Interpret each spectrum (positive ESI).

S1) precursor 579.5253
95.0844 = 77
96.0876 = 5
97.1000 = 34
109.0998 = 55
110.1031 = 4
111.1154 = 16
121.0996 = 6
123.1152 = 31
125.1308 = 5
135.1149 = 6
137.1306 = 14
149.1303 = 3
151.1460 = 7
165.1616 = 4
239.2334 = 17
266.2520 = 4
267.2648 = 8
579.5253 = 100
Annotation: Tentative composition C37H69O4+. What was isolated is the M+2 isotope of that ion. RT = 4316 s

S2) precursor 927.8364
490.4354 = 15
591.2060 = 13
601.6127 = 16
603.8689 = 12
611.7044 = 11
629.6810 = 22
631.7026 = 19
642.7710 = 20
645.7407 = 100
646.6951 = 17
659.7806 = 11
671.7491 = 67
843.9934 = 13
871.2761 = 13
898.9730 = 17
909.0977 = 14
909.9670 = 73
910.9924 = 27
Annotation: Tentative composition C60H111O6+. A better scan would help confirm this. RT = 4330 s

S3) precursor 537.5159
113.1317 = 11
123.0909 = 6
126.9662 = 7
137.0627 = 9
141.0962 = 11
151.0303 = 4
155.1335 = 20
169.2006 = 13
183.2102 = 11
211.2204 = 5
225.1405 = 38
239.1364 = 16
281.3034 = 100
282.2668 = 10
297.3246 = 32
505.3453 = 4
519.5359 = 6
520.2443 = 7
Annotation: Low-mass fragments fit 123.0909 C7H11N2+, 113.1317 C8H17+. RT = 4341 s

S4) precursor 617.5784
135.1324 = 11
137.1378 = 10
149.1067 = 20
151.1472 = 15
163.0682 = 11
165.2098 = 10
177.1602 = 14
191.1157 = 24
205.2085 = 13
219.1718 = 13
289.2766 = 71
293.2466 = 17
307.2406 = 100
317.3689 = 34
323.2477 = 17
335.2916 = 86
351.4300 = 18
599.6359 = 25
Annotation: Low-mass fragments fit 151.1472 C11H19+, 149.1067 C9H13N2+. RT = 4365 s

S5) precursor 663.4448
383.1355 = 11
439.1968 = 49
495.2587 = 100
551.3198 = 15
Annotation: Ranked ion formulas (unconfirmed): C38H63O9+ 0.21. RT = 4367 s

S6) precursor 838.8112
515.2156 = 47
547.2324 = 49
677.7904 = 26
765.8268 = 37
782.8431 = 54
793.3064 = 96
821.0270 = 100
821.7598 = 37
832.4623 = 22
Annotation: Tentative composition C53H106NO5+. What was isolated is the M+2 isotope of that ion. RT = 4372 s

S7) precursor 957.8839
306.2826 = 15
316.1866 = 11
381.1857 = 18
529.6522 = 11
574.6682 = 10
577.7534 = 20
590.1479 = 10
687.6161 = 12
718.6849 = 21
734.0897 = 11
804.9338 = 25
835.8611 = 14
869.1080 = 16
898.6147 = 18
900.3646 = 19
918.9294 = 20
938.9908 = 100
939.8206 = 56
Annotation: Tentative composition C62H117O6+. RT = 4384 s

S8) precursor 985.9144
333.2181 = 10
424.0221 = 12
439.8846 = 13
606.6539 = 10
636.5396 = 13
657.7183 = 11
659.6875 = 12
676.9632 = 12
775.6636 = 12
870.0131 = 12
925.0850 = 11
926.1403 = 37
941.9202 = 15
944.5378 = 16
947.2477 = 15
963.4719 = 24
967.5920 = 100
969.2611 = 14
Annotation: Tentative composition C64H121O6+. This ion alone may not settle the call. RT = 4411 s

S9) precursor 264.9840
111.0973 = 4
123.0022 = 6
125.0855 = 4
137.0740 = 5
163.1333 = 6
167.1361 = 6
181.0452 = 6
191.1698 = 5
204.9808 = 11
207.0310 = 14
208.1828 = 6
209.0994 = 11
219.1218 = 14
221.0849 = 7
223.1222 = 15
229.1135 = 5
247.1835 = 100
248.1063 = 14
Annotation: Reads as inorganic or metal-containing ion. A better scan would help confirm this. RT = 4541 s

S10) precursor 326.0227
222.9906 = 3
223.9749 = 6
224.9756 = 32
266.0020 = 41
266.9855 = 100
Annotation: Reads as inorganic or metal-containing ion. RT = 4542 s

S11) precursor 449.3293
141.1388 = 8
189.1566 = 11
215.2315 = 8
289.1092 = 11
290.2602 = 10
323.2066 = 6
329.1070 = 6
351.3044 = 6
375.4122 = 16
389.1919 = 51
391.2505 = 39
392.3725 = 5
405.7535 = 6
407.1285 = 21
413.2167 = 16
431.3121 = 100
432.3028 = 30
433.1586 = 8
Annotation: Precursor loses NH3 to 432.3028. Low-mass fragments fit 141.1388 C8H17N2+. RT = 4616 s

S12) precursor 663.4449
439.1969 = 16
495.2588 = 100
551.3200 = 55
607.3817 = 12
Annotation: Precursor loses C4H8 to 607.3817. Ranked ion formulas (unconfirmed): C38H63O9+ 0.29. RT = 4622 s

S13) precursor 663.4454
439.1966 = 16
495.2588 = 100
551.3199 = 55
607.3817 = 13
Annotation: Precursor loses C4H8 to 607.3817. Ranked ion formulas (unconfirmed): C38H63O9+ 0.56. The first would be C38H62O9 as [M+H]+. If C38H63O9+: assigned ions: 607.3817 C34H55O9+, 551.3199 C30H47O9+, 495.2588 C26H39O9+, 439.1966 C22H31O9+. RT = 4685 s

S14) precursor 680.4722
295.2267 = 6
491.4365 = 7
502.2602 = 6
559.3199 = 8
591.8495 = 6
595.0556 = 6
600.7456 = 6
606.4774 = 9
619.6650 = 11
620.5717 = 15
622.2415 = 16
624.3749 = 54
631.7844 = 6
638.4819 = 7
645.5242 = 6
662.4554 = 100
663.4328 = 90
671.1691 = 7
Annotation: Tentative composition C38H66NO9+. RT = 4698 s

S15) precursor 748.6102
184.0032 = 100
184.9825 = 8
364.2478 = 24 (C21H34NO4+)
385.2273 = 5
548.3610 = 4
563.5298 = 4
565.6374 = 3
606.6556 = 4
607.4814 = 14 (C36H65NO6+•)
650.5890 = 3
688.3236 = 5
690.1365 = 7
691.0845 = 8
712.5127 = 4
713.5212 = 6
730.5485 = 23
731.7249 = 9
Annotation: Tentative composition C45H82NO7+. A better scan would help confirm this. RT = 4723 s

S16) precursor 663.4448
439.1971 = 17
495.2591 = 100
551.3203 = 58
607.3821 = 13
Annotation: Precursor loses C4H8 to 607.3821. Ranked ion formulas (unconfirmed): C38H63O9+ 0.18. RT = 4747 s

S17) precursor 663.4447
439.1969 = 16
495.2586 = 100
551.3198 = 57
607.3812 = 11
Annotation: Precursor loses C4H8 to 607.3812. Ranked ion formulas (unconfirmed): C38H63O9+ 0.15. RT = 4809 s

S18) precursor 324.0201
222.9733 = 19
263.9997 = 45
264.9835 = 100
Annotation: Precursor loses C2H4O2 to 263.9997. Ranked ion formulas (unconfirmed): C10H14NO7S2+ 0.12; C13H11ClN3O3S+ 0.11. RT = 4815 s

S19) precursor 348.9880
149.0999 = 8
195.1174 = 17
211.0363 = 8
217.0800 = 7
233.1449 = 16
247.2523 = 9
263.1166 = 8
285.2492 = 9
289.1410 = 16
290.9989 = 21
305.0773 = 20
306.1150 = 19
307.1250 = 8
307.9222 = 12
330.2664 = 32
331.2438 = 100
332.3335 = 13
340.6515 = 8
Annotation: Reads as inorganic or metal-containing ion. A better scan would help confirm this. RT = 4823 s

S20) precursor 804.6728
184.0814 = 100 (C5H14NO6+)
185.9433 = 5
397.3813 = 3
591.3156 = 11
663.6281 = 3
744.3395 = 4
745.6136 = 6
746.8202 = 4
761.6201 = 6
769.5869 = 6
772.4241 = 4
786.4390 = 11
787.4146 = 16
795.9454 = 3
Annotation: Tentative composition C49H90NO7+. RT = 4836 s

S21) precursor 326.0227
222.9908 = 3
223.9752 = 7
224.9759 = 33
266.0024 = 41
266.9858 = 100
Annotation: Reads as inorganic or metal-containing ion. RT = 4854 s

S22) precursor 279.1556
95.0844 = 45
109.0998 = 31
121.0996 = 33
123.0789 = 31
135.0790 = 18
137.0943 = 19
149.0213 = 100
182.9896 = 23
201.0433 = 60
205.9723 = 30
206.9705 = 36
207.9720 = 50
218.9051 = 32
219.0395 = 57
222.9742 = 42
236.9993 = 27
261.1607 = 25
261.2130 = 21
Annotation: Tentative composition C11H23N2O6+. The call may need more than this one scan. RT = 4914 s

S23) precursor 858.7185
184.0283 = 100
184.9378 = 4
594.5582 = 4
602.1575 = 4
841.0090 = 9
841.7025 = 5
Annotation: Tentative composition C53H96NO7+. Much of the strong signal is not assigned to this ion. RT = 4989 s

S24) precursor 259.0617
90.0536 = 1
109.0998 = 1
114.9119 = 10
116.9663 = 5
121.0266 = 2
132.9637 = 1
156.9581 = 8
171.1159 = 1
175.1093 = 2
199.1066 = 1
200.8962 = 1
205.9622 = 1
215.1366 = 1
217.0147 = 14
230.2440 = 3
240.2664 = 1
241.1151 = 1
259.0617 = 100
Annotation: Precursor loses C3H6 to 217.0147. RT = 5000 s

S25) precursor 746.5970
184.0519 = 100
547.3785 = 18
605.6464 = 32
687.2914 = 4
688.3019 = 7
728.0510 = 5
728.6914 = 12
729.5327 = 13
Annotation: Ranked ion formulas (unconfirmed): C42H86NO5P2+ 0.13. RT = 5022 s

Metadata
Species: Homo sapiens
Instrument: LTQ Orbitrap Velos
Sample metadata: time: 12 h; extract: MPLEx chloroform/methanol, organic phase (lipids); strain: Calu-3; treatment: pandemic H1N1 influenza virus (Cal04); method: lipidomics LC-MS/MS, positive mode, C18 column, LTQ Orbitrap Velos; material: cultured lung cells, lipid extract
Project: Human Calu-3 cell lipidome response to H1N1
